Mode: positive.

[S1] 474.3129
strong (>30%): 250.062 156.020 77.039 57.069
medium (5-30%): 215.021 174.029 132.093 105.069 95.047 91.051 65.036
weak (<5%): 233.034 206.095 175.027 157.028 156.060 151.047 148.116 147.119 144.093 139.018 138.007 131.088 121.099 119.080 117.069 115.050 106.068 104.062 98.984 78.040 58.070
Ion formula probably C28H45NO3P+. Class: Benzene and substituted derivatives. Retention 175 s.
Peak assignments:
- 57.069 = C4H9+
- 77.039 = C6H5+
- 105.069 = C8H9+
- 174.029 = C6H9NO3P+
- 250.062 = C12H13NO3P+
Structure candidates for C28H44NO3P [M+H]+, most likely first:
- CC(C)(C)c1ccc(OP(N)(=O)Oc2ccc(C(C)(C)C)cc2C(C)(C)C)c(C(C)(C)C)c1 (in silico) (15%)
- other (85%)

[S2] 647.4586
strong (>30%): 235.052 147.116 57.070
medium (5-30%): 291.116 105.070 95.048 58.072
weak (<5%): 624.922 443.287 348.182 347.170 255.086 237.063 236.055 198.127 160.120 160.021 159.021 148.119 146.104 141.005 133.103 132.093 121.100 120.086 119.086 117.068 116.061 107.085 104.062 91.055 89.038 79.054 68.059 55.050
Tentatively Irgafos 168, CC(C)(C)c1ccc(OP(Oc2ccc(C(C)(C)C)cc2C(C)(C)C)Oc2ccc(C(C)(C)C)cc2C(C)(C)C)c(C(C)(C)C)c1 (C42H63O3P, [M+H]+). Class: Benzene and substituted derivatives. Retention 176 s.
Peak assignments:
- 57.070 = C4H9+
- 105.070 = C8H9+
- 147.116 = C11H15+
Structure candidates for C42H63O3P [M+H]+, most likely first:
- Irgafos 168, CC(C)(C)c1ccc(OP(Oc2ccc(C(C)(C)C)cc2C(C)(C)C)Oc2ccc(C(C)(C)C)cc2C(C)(C)C)c(C(C)(C)C)c1 (53%)
- other (47%)

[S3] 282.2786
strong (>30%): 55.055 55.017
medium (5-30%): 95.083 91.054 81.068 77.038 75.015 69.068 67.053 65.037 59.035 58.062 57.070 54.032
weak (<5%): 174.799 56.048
Tentatively the lipid FA 18:1 amide (C18H35NO, [M+H]+). Retention 177 s.
Peak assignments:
- 54.032 = C3H4N+
- 55.017 = C3H3O+
- 55.055 = C4H7+
- 57.070 = C4H9+
- 65.037 = C5H5+
- 67.053 = C5H7+
- 69.068 = C5H9+
- 77.038 = C6H5+
- 91.054 = C7H7+

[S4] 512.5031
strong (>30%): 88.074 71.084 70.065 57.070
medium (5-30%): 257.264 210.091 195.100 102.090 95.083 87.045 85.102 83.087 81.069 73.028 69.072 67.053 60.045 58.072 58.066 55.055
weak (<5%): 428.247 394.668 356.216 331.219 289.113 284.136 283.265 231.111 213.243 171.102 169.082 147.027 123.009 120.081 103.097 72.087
Tentative formulas, best first: C32H66NO3+ (82% of fragment height). If C32H66NO3+: fragment formulas: 102.090 C5H12NO+, 88.074 C4H10NO+, 87.045 C4H7O2+, 85.102 C6H13+, 81.069 C6H9+, 73.028 C3H5O2+, 71.084 C5H11+, 70.065 C4H8N+, 67.053 C5H7+, 60.045 C2H6NO+, 58.066 C3H8N+, 57.070 C4H9+, 55.055 C4H7+. Retention 171 s.

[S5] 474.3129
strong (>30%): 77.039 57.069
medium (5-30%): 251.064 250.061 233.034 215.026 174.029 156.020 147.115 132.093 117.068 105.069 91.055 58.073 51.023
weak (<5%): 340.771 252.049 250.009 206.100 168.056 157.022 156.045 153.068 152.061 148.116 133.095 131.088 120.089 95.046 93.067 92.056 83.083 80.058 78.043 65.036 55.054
Ion formula probably C28H45NO3P+. Class: Benzene and substituted derivatives. Retention 175 s.
Peak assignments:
- 51.023 = C4H3+
- 57.069 = C4H9+
- 77.039 = C6H5+
- 91.055 = C7H7+
- 105.069 = C8H9+
- 147.115 = C11H15+
- 174.029 = C6H9NO3P+
- 233.034 = C12H10O3P+
- 250.061 = C12H13NO3P+
Structure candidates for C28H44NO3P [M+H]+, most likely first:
- CC(C)(C)c1ccc(OP(N)(=O)Oc2ccc(C(C)(C)C)cc2C(C)(C)C)c(C(C)(C)C)c1 (in silico) (15%)
- other (85%)

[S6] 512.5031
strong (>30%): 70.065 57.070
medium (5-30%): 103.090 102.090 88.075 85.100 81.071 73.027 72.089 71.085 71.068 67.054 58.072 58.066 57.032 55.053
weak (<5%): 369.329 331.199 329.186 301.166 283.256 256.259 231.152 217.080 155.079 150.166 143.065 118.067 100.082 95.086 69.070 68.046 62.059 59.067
Tentative formulas, best first: C32H66NO3+ (71% of fragment height). If C32H66NO3+: assigned ions: 102.090 C5H12NO+, 88.075 C4H10NO+, 85.100 C6H13+, 81.071 C6H9+, 73.027 C3H5O2+, 71.085 C5H11+, 70.065 C4H8N+, 67.054 C5H7+, 58.066 C3H8N+, 57.070 C4H9+, 57.032 C3H5O+, 55.053 C4H7+. Retention 172 s.

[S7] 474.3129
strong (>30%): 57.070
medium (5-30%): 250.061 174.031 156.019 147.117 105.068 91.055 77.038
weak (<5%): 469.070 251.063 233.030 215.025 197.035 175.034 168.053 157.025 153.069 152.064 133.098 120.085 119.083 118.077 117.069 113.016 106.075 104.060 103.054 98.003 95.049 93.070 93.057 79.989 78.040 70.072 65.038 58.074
Ion formula probably C28H45NO3P+. Class: Benzene and substituted derivatives. Retention 174 s.
Peak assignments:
- 57.070 = C4H9+
- 77.038 = C6H5+
- 91.055 = C7H7+
- 105.068 = C8H9+
- 147.117 = C11H15+
- 174.031 = C6H9NO3P+
- 250.061 = C12H13NO3P+
Structure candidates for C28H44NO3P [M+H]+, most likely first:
- CC(C)(C)c1ccc(OP(N)(=O)Oc2ccc(C(C)(C)C)cc2C(C)(C)C)c(C(C)(C)C)c1 (in silico) (15%)
- other (85%)

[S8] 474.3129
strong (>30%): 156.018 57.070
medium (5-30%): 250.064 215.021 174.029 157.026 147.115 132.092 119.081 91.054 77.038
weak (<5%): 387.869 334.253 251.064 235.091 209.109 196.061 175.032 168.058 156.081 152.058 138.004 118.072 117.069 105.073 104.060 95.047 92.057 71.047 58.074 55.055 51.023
Ion formula probably C28H45NO3P+. Class: Benzene and substituted derivatives. Retention 176 s.
Peak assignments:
- 57.070 = C4H9+
- 77.038 = C6H5+
- 91.054 = C7H7+

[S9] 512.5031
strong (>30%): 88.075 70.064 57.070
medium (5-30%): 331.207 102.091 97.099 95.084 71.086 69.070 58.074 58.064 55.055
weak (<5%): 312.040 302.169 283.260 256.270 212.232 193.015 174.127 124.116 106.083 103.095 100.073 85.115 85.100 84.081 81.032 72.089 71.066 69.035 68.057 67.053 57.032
Tentative formulas, best first: C32H66NO3+ (81% of fragment height). If C32H66NO3+: fragment formulas: 102.091 C5H12NO+, 97.099 C7H13+, 88.075 C4H10NO+, 84.081 C5H10N+, 71.086 C5H11+, 70.064 C4H8N+, 69.070 C5H9+, 58.064 C3H8N+, 57.070 C4H9+, 55.055 C4H7+. Retention 171 s.

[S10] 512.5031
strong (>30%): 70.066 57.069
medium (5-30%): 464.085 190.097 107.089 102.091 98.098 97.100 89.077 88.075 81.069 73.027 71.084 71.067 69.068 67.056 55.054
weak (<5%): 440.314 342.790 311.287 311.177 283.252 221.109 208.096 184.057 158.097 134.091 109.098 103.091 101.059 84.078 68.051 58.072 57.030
Tentative formulas, best first: C32H66NO3+ (67% of fragment height). If C32H66NO3+: peaks explained: 102.091 C5H12NO+, 97.100 C7H13+, 88.075 C4H10NO+, 81.069 C6H9+, 73.027 C3H5O2+, 71.084 C5H11+, 70.066 C4H8N+, 69.068 C5H9+, 57.069 C4H9+, 55.054 C4H7+. Retention 172 s.

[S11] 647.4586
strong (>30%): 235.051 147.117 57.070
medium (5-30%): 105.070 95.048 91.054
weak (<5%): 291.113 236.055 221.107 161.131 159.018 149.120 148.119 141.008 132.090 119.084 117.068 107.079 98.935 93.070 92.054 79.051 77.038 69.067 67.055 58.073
Tentatively Irgafos 168, CC(C)(C)c1ccc(OP(Oc2ccc(C(C)(C)C)cc2C(C)(C)C)Oc2ccc(C(C)(C)C)cc2C(C)(C)C)c(C(C)(C)C)c1 (C42H63O3P, [M+H]+). Class: Benzene and substituted derivatives. Retention 176 s.
Peak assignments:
- 57.070 = C4H9+
- 91.054 = C7H7+
- 105.070 = C8H9+
- 147.117 = C11H15+
- 235.051 = C12H12O3P+
Structure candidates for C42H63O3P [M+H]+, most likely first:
- Irgafos 168, CC(C)(C)c1ccc(OP(Oc2ccc(C(C)(C)C)cc2C(C)(C)C)Oc2ccc(C(C)(C)C)cc2C(C)(C)C)c(C(C)(C)C)c1 (54%)
- other (46%)

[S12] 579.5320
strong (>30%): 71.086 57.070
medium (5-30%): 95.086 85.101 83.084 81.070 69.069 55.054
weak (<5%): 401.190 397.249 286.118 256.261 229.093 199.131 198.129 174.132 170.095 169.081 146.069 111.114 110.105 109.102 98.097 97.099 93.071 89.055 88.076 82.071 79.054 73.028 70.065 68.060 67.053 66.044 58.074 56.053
Ion formula probably C37H71O4+. Retention 171 s.
Peak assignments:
- 55.054 = C4H7+
- 57.070 = C4H9+
- 69.069 = C5H9+
- 71.086 = C5H11+
- 81.070 = C6H9+
- 83.084 = C6H11+
- 85.101 = C6H13+
- 95.086 = C7H11+

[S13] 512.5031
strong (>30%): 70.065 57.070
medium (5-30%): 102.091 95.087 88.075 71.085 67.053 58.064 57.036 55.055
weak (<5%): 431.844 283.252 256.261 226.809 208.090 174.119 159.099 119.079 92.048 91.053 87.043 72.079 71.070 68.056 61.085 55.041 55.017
Ion formula probably C32H66NO3+. Retention 177 s.
Peak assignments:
- 55.017 = C3H3O+
- 55.055 = C4H7+
- 57.070 = C4H9+
- 67.053 = C5H7+
- 71.085 = C5H11+
- 95.087 = C7H11+

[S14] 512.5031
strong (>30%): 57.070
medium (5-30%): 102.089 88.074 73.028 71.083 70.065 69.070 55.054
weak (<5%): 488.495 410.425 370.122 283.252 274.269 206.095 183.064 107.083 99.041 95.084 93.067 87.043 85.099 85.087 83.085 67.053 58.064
Tentative formulas, best first: C32H66NO3+ (75% of fragment height). If C32H66NO3+: assigned ions: 102.089 C5H12NO+, 88.074 C4H10NO+, 73.028 C3H5O2+, 70.065 C4H8N+, 69.070 C5H9+, 57.070 C4H9+, 55.054 C4H7+. Retention 176 s.

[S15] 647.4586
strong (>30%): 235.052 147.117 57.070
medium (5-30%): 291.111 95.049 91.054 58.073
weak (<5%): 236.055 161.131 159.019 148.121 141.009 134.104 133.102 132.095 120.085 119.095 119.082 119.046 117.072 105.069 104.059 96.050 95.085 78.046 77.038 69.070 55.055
Tentatively Irgafos 168, CC(C)(C)c1ccc(OP(Oc2ccc(C(C)(C)C)cc2C(C)(C)C)Oc2ccc(C(C)(C)C)cc2C(C)(C)C)c(C(C)(C)C)c1 (C42H63O3P, [M+H]+). Class: Benzene and substituted derivatives. Retention 174 s.
Peak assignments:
- 57.070 = C4H9+
- 91.054 = C7H7+
- 147.117 = C11H15+
- 291.111 = C16H20O3P+
Structure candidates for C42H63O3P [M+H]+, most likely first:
- Irgafos 168, CC(C)(C)c1ccc(OP(Oc2ccc(C(C)(C)C)cc2C(C)(C)C)Oc2ccc(C(C)(C)C)cc2C(C)(C)C)c(C(C)(C)C)c1 (54%)
- other (46%)

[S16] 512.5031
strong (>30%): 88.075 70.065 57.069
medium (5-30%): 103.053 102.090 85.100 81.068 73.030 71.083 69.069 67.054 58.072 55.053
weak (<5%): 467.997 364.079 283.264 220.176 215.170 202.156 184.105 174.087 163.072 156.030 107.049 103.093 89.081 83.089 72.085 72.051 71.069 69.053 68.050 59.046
Tentative formulas, best first: C32H66NO3+ (70% of fragment height). If C32H66NO3+: fragment formulas: 107.049 C7H7O+, 103.053 C8H7+, 102.090 C5H12NO+, 88.075 C4H10NO+, 85.100 C6H13+, 73.030 C3H5O2+, 70.065 C4H8N+, 69.069 C5H9+, 67.054 C5H7+, 57.069 C4H9+, 55.053 C4H7+. Retention 173 s.

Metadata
Source: Antarctic bacteria
Mass spectrometer: Agilent QTOF
Study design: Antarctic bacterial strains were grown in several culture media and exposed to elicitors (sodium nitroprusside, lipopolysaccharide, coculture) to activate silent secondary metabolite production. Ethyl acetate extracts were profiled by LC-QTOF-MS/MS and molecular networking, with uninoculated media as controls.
Treatment: lipopolysaccharide (LPS)
Medium: YES
Dataset: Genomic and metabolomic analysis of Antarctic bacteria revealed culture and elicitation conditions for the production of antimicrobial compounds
Tags: Metabolome, Antarctic, Bacteria
